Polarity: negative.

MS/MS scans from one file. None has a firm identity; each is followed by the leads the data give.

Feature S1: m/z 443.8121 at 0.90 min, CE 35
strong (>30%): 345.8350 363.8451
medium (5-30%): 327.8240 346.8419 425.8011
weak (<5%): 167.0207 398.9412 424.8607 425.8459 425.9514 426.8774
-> Reads as inorganic or metal-containing ion. Estimated probability 0.65.

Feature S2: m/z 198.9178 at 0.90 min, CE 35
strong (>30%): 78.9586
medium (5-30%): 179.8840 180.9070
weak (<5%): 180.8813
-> Reads as inorganic or metal-containing ion. Estimated probability 0.65.

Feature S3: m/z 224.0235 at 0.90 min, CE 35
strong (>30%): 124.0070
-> C6H10NO6S-; most likely C6H11NO6S as [M-H]-. No structure assigned. Estimated probability 0.75.
Fragment ions: m/z 124.0070 C2H6NO3S-
Candidates for C6H11NO6S [M-H]-, with the chance of each: succinoyltaurine, O=C(O)CCC(=O)NCCS(=O)(=O)O: 0.26; other: 0.74
